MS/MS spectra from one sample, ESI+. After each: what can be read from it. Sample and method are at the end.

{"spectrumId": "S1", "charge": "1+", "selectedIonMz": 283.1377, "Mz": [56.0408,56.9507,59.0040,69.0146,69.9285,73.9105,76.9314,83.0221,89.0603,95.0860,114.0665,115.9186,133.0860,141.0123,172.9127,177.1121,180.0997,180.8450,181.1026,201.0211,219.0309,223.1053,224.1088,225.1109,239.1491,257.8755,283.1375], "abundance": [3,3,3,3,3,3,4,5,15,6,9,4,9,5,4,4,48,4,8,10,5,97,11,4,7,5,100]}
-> Low-mass fragments fit 133.0860 C6H13O3+, 114.0665 C4H8N3O+, 95.0860 C7H11+, 89.0603 C4H9O2+. Possible markers: 89.0603 (polyethylene glycol unit). RT = 127 s

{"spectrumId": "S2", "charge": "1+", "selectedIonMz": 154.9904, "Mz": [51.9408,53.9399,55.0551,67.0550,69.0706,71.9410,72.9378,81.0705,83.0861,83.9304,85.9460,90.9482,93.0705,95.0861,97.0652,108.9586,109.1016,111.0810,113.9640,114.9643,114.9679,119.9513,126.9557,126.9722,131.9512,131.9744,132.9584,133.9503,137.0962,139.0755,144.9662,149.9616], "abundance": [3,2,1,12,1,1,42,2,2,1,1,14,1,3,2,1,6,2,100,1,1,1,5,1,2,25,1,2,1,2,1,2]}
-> Reads as inorganic or metal-containing ion. (p = 0.80). RT = 132 s

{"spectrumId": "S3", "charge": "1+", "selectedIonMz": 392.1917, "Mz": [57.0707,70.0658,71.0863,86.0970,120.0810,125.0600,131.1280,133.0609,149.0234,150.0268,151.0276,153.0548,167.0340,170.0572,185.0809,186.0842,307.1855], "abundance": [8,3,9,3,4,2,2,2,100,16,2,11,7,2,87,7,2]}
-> Tentative composition C17H30NO9+. (p = 0.60). RT = 126 s.
Peak formulas, by exact mass: 57.0707 C4H9+; 71.0863 C5H11+; 149.0234 C8H5O3+; 153.0548 C8H9O3+; 167.0340 C8H7O4+; 185.0809 C9H13O4+

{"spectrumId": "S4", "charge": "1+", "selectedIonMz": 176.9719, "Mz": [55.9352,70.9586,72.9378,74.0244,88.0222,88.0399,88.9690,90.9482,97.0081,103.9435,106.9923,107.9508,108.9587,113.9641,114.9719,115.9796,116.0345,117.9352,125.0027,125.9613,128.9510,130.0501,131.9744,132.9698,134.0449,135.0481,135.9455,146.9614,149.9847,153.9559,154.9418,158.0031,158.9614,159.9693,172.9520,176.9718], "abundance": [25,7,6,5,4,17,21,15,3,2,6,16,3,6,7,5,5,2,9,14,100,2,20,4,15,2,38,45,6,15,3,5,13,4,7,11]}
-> Reads as inorganic or metal-containing ion. (p = 0.80). RT = 127 s

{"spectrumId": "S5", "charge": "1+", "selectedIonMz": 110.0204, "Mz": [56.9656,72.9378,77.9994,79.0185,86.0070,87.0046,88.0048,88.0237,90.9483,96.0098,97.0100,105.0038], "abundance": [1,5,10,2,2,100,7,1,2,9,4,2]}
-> Probably not a sample metabolite as such: magnesium adduct ion, MgC2H4N3O+. This scan alone may not settle the call. (p = 0.89). RT = 125 s

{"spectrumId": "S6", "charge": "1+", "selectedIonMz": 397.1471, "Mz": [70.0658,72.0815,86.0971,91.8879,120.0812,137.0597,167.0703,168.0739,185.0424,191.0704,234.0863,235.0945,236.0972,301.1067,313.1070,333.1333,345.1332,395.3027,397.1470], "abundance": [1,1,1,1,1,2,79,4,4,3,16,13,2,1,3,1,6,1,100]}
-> [M+Na]+ of C17H26O9; a weak lead is Dihydrosyringin, COc1cc(CCCO)cc(OC)c1OC1OC(CO)C(O)C(O)C1O or something close to it. (p = 0.51). RT = 131 s.
Structure candidates for C17H26O9 [M+Na]+, most likely first: Dihydrosyringin, COc1cc(CCCO)cc(OC)c1OC1OC(CO)C(O)C(O)C1O 41%; something else 59%
Peak formulas, by exact mass: 167.0703 C9H11O3+; 185.0424 C6H10NaO5+; 191.0704 C11H11O3+; 234.0863 C11H15NaO4+•; 235.0945 C11H16NaO4+; 397.1470 C17H26NaO9+ precursor

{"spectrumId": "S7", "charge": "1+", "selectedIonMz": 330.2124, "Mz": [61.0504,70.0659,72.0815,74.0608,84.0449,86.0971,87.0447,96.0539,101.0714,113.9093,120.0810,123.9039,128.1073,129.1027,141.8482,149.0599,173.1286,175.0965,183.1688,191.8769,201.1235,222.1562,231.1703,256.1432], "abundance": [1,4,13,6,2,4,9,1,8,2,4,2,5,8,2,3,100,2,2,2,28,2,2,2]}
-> Tentative composition C14H28N5O4+. This spectrum alone may not be enough to confirm it. (p = 0.61). RT = 128 s.
Peak formulas, by exact mass: 72.0815 C4H10N+; 74.0608 C3H8NO+; 86.0971 C5H12N+; 87.0447 C4H7O2+; 101.0714 C4H9N2O+; 128.1073 C7H14NO+; 129.1027 C6H13N2O+; 173.1286 C8H17N2O2+; 201.1235 C9H17N2O3+

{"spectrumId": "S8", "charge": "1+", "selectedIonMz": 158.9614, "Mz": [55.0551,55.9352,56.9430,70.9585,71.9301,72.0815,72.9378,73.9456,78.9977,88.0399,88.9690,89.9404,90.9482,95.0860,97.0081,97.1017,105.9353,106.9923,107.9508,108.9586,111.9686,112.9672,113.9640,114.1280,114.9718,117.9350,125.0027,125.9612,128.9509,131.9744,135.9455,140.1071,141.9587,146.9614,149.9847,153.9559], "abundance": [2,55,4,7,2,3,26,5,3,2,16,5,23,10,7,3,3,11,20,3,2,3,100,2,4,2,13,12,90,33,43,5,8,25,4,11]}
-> Reads as inorganic or metal-containing ion. (p = 0.80). RT = 126 s

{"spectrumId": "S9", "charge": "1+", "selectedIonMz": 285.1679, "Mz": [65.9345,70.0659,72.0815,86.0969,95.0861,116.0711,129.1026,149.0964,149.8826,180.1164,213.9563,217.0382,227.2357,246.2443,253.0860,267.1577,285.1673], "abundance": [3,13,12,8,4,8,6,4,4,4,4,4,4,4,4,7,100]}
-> Mass differences fit H2O to 267.1577. Low-mass fragments fit 129.1026 C6H13N2O+, 95.0861 C7H11+, 86.0969 C5H12N+. Possible markers: 86.0969 (leucine or isoleucine immonium). RT = 124 s

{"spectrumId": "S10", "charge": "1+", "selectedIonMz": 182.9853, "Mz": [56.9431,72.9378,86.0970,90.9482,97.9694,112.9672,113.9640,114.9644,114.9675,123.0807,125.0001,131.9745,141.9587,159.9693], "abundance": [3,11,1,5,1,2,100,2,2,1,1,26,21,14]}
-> Reads as inorganic or metal-containing ion. (p = 0.80). RT = 135 s

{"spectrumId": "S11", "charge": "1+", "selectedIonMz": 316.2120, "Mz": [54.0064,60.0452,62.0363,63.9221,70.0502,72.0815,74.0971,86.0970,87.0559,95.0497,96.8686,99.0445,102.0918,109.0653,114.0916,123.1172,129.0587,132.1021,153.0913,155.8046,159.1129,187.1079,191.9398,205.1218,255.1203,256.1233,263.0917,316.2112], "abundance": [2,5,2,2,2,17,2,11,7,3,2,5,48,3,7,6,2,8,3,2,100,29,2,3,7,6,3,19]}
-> Tentative composition C16H30NO5+. This scan alone may not settle the call. Much of the strong signal is not assigned to this ion. RT = 129 s

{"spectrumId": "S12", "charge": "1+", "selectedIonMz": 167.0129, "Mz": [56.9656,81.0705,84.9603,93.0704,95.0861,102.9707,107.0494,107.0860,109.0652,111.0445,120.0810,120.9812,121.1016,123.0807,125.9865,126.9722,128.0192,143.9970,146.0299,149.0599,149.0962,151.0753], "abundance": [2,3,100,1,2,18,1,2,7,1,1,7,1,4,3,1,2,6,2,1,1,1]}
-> Reads as inorganic or metal-containing ion. (p = 0.80). RT = 132 s

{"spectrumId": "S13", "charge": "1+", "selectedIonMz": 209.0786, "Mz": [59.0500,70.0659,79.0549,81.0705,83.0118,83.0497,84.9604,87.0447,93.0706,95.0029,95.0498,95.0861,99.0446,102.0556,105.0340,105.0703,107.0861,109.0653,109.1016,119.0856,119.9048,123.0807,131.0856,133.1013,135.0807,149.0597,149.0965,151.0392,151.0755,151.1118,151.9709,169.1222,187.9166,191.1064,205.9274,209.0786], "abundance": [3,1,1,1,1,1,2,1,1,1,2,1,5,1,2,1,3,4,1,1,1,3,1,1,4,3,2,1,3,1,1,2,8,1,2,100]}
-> Low-mass fragments fit 123.0807 C8H11O+, 109.1016 C8H13+, 109.0653 C7H9O+, 107.0861 C8H11+, 102.0556 C4H8NO2+, 99.0446 C5H7O2+, 95.0861 C7H11+, 95.0498 C6H7O+, 93.0706 C7H9+, 87.0447 C4H7O2+, 83.0497 C5H7O+, 81.0705 C6H9+, 79.0549 C6H7+. RT = 135 s

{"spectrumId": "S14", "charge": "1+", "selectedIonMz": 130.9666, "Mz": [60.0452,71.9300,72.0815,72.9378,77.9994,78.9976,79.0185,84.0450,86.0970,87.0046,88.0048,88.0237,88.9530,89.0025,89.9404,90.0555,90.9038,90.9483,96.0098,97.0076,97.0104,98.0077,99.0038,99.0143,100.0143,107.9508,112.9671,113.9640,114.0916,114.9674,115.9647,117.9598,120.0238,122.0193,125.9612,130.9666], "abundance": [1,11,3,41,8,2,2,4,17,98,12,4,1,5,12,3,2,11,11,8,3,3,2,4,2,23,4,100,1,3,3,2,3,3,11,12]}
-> Probably not a sample metabolite as such: iron adduct ion, FeC2H5NO2+. (p = 0.97). RT = 133 s

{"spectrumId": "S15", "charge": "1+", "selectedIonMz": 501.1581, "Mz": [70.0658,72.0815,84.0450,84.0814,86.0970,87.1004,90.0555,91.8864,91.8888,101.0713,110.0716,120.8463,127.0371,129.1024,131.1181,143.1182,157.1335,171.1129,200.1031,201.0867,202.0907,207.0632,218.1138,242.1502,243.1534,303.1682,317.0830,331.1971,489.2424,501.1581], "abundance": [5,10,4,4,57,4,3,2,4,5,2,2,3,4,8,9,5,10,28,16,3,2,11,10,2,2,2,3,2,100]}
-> Low-mass fragments fit 171.1129 C8H15N2O2+, 157.1335 C8H17N2O+, 143.1182 C7H15N2O+, 131.1181 C6H15N2O+, 129.1024 C6H13N2O+, 101.0713 C4H9N2O+, 90.0555 C3H8NO2+, 86.0970 C5H12N+, 84.0814 C5H10N+, 84.0450 C4H6NO+. Possible markers: 86.0970 (leucine or isoleucine immonium). RT = 134 s

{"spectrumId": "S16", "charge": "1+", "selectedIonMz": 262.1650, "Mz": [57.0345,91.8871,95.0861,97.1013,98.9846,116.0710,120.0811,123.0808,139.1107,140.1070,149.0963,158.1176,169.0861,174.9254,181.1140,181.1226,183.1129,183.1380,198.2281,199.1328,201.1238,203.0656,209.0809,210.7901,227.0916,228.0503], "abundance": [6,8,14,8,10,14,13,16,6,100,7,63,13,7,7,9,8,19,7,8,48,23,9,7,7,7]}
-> Composition C12H24NO5+; not identified further. This scan alone may not settle the call. (p = 0.92). RT = 124 s.
Peak formulas, by exact mass: 57.0345 C3H5O+; 95.0861 C7H11+; 97.1013 C7H13+; 123.0808 C8H11O+; 149.0963 C10H13O+; 158.1176 C8H16NO2+; 169.0861 C9H13O3+ (C3H11NO2 lost); 181.1226 C11H17O2+ (CH7NO3 lost); 183.1380 C11H19O2+ (CH5NO3 lost); 199.1328 C11H19O3+ (CH5NO2 lost)

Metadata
Organism: Homo sapiens
MS platform: Q Exactive
Study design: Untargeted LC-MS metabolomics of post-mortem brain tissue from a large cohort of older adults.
Run details: material: brain tissue
Project: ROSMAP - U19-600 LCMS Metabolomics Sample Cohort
